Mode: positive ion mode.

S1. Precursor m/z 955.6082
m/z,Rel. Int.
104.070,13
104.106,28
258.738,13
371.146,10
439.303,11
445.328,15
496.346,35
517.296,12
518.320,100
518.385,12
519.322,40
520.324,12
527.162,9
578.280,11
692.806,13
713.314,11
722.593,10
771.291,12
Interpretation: Small ions: 104.106 C5H14NO+, 104.070 C4H10NO2+. Eluted at 6.4 min.

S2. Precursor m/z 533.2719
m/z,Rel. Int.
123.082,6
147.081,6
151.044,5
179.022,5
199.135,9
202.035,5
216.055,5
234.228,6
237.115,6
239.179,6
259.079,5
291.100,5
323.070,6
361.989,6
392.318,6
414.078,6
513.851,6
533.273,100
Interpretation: Best ion formula, uncertain: C27H42NaO9+. This scan alone may not settle the call. Eluted at 5.7 min.

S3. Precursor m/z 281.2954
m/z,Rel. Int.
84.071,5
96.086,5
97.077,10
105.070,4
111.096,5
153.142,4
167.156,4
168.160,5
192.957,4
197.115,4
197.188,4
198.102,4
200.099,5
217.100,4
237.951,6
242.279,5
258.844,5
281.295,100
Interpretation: Small ions: 97.077 C5H9N2+. Eluted at 6.1 min.

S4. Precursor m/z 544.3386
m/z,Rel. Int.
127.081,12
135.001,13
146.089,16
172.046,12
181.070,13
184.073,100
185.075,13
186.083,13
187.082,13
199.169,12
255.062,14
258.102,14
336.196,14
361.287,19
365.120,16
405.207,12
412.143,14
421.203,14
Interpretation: Likely formula C28H50NO7P ([M+H]+, ion C28H51NO7P+). Likely class: Glycerophospholipids. (p = 0.74). Eluted at 6.1 min.

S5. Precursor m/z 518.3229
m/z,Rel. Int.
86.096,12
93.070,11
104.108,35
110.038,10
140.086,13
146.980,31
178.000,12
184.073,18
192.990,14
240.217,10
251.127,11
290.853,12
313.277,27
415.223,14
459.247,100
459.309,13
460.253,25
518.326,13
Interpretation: Mass differences fit C3H9N to 459.247. Tentatively the lipid LPC 16:0 (C24H50NO7P, [M+Na]+). (p = 0.54). Eluted at 6.4 min.

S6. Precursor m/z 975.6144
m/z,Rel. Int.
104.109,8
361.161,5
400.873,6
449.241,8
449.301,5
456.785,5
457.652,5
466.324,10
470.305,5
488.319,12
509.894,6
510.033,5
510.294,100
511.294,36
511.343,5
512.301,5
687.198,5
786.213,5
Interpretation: Tentatively 001, RAD, COC1CC2CCC(C)C(O)(O2)C(=O)C(=O)N2CCCCC2C(=O)OC(C(C)CC2CCC(OCCO)C(OC)C2)CC(=O)C(C)C=C(C)C(O)C(OC)C(=O)C(C)CC(C)C=CC=CC=C1C (C53H83NO14, [M+NH4]+). (p = 0.56). Eluted at 7.0 min.
Chance of each structure for C53H83NO14 [M+NH4]+: 001, RAD, COC1CC2CCC(C)C(O)(O2)C(=O)C(=O)N2CCCCC2C(=O)OC(C(C)CC2CCC(OCCO)C(OC)C2)CC(=O)C(C)C=C(C)C(O)C(OC)C(=O)C(C)CC(C)C=CC=CC=C1C (56%); none of these (44%)

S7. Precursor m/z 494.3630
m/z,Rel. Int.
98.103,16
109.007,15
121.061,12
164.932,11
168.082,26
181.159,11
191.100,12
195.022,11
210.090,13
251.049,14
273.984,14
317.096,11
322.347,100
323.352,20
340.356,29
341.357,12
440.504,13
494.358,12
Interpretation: Best ion formula, uncertain: C25H53NO6P+. This scan alone may not settle the call. Eluted at 7.7 min.

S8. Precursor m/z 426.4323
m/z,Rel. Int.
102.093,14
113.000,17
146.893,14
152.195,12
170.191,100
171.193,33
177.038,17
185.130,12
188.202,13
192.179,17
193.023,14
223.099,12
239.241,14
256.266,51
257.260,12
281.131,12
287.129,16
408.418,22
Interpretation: Small ions: 170.191 C11H24N+, 102.093 C5H12NO+. Eluted at 9.5 min.

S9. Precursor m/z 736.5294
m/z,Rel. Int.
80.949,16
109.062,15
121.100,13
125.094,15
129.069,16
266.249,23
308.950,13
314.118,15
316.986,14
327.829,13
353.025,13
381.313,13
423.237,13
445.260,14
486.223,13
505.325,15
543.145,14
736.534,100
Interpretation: Best ion formula, uncertain: C40H75NNaO9+. This ion alone may not settle the call. Eluted at 9.4 min.

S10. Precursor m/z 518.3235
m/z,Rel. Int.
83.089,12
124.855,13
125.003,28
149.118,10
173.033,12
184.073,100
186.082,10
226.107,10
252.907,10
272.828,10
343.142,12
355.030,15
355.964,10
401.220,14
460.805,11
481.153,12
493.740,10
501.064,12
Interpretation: Best ion formula, uncertain: C26H49NO7P+. Likely class: Glycerophospholipids. (p = 0.84). Eluted at 5.8 min.

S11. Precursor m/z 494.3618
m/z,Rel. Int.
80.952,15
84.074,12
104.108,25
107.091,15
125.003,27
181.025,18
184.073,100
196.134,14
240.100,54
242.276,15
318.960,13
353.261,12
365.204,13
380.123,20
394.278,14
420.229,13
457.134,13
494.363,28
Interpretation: Likely the lipid LPC O-17:1 (C25H52NO6P, [M+H]+). (p = 0.73). Eluted at 6.8 min.

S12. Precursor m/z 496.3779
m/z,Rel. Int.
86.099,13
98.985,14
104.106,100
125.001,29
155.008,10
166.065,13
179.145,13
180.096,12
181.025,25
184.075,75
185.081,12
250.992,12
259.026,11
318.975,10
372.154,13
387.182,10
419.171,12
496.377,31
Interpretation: Tentatively the lipid LPC O-17:0 (C25H54NO6P, [M+H]+). Eluted at 7.0 min.

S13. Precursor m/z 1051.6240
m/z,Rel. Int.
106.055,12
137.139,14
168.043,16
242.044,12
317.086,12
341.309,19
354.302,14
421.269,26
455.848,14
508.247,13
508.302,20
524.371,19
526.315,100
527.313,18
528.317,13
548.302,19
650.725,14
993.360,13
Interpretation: Best ion formula, uncertain: C48H97N2O18P2+. This scan alone may not settle the call. (p = 0.76). Eluted at 7.2 min.

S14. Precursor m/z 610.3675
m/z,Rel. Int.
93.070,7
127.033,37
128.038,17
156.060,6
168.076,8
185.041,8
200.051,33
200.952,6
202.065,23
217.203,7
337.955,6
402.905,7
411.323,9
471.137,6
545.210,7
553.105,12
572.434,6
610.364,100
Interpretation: Small ions: 93.070 C7H9+. Eluted at 5.6 min.

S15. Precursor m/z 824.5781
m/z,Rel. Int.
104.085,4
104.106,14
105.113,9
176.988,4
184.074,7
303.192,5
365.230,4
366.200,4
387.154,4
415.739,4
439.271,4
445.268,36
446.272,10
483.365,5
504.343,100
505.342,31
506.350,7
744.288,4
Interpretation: Best ion formula, uncertain: C46H83NO9P+. (p = 0.57). Eluted at 6.6 min.

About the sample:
Organism: Porites
Mass spectrometer: maXis
Study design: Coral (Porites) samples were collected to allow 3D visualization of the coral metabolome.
Material: coral tissue
Project: 3D Coral Metabolomics
Tags: coral
MassIVE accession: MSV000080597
